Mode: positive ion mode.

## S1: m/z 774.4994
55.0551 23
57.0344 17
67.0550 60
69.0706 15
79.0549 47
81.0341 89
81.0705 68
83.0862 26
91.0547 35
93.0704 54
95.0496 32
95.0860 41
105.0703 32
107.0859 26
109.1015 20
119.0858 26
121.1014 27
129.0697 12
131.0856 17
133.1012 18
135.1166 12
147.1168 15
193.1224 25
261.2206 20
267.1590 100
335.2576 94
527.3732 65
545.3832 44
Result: Low-mass fragments fit 147.1168 C11H15+, 135.1166 C10H15+, 133.1012 C10H13+, 131.0856 C10H11+, 129.0697 C10H9+, 121.1014 C9H13+, 119.0858 C9H11+, 109.1015 C8H13+, 107.0859 C8H11+, 105.0703 C8H9+, 95.0860 C7H11+, 95.0496 C6H7O+, 93.0704 C7H9+, 91.0547 C7H7+. Commonly read as 91.0547 (benzyl or tropylium), though other structures fit. Collision energy 27.5.

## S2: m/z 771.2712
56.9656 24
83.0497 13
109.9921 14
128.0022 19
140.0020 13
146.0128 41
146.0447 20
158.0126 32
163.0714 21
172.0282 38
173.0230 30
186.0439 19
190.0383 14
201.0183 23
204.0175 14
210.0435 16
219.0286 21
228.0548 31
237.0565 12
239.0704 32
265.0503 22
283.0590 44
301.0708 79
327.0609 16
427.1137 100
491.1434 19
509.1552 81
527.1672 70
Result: Low-mass fragments fit 146.0447 C5H8NO4+. Collision energy 27.5.

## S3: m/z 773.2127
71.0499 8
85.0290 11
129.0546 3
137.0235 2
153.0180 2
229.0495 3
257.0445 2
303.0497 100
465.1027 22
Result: C33H41O21+; most likely C33H40O21 as [M+H]+. No structure assigned. Likely class: Flavonoids. Confidence 1.00. Collision energy 27.5.
Ranked candidates for C33H40O21 [M+H]+: CC1OC(OC2C(Oc3c(-c4ccc(O)c(O)c4)oc4cc(OC5OC(CO)C(O)C(O)C5O)cc(O)c4c3=O)OC(CO)C(O)C2O)C(O)C(O)C1O, p=0.08 | CC1OC(OCC2OC(Oc3c(-c4ccc(O)cc4)oc4cc(O)c(OC5OC(CO)C(O)C(O)C5O)c(O)c4c3=O)C(O)C(O)C2O)C(O)C(O)C1O, p=0.04 | CC1OC(OCC2OC(Oc3cc(O)c4c(=O)c(OC5OC(CO)C(O)C(O)C5O)c(-c5ccc(O)c(O)c5)oc4c3)C(O)C(O)C2O)C(O)C(O)C1O, p=0.03 | other, p=0.85
Peak formulas, by exact mass: 71.0499: C4H7O+ | 85.0290: C4H5O2+ | 303.0497: C15H11O7+ | 465.1027: C21H21O12+

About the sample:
Species named by the depositors: Hemerocallis fulva
Acquired on: Q Exactive
Data set: Reference metabolome of Hemerocallis fulva, several tissues, redundant spectra removed
